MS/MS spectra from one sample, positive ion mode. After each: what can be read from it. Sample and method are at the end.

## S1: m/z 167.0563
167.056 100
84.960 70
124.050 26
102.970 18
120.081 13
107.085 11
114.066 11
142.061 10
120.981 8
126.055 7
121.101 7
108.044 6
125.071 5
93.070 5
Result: Likely formula C6H6N4O2 ([M+H]+, ion C6H7N4O2+). tR 2.1 min.

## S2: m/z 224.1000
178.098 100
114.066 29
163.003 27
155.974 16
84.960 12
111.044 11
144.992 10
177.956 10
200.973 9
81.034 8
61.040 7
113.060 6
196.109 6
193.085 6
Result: Small ions: 114.066 C4H8N3O+, 113.060 C6H9O2+, 111.044 C6H7O2+, 81.034 C5H5O+. Formula: undetermined. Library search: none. tR 2.1 min.

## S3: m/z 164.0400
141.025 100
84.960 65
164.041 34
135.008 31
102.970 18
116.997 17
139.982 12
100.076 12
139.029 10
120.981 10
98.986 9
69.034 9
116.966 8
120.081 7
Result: Formula: undetermined. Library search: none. tR 2.1 min.

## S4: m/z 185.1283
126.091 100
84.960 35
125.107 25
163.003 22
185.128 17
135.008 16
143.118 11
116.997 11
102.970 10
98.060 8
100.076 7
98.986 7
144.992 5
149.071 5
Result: Likely formula C9H16N2O2 ([M+H]+, ion C9H17N2O2+). Confidence 0.76. tR 2.1 min.
Peak assignments: 98.060 C5H8NO+ (C4H9NO lost) | 100.076 C5H10NO+ (C4H7NO lost) | 125.107 C7H13N2+ (C2H4O2 lost) | 126.091 C7H12NO+ (C2H5NO lost) | 143.118 C7H15N2O+ (C2H2O lost) | 185.128 C9H17N2O2+ precursor
Structure candidates for C9H16N2O2 [M+H]+, most likely first: N-[3-(2-oxopyrrolidin-1-yl)propyl]acetamide, CC(=O)NCCCN1CCCC1=O: 0.46 | not listed: 0.54

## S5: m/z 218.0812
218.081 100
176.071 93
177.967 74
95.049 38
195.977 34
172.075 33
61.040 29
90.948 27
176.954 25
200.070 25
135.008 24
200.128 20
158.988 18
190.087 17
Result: Tentative composition C12H12NO3+. tR 2.1 min.

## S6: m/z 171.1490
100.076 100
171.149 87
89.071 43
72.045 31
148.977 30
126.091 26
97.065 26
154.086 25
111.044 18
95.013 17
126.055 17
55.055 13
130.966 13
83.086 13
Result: Likely formula C9H18N2O ([M+H]+, ion C9H19N2O+). Confidence 0.86. tR 2.1 min.
Peak assignments: 55.055 C4H7+ | 72.045 C3H6NO+ (C6H13N lost) | 83.086 C6H11+ (C3H8N2O lost) | 89.071 C3H9N2O+ (C6H10 lost) | 97.065 C6H9O+ (C3H10N2 lost) | 100.076 C5H10NO+ (C4H9N lost) | 126.091 C7H12NO+ (C2H7N lost) | 171.149 C9H19N2O+ precursor

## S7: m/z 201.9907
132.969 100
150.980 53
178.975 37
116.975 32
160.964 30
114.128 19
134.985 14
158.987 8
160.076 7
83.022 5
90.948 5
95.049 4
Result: Likely inorganic or metal-containing ion. Confidence 0.80. tR 2.1 min.

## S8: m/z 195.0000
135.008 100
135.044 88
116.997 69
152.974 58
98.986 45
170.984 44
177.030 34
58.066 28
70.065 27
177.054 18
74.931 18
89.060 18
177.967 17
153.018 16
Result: Reads as calcium adduct ion (CaC4H11O4S+). Confidence 0.53. tR 2.1 min.

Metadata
Mass spectrometer: Q Exactive
Run type: blank
Method: C18 RP-UHPLC positive mode, Q Exactive
Project: SEED Grants - - Urine
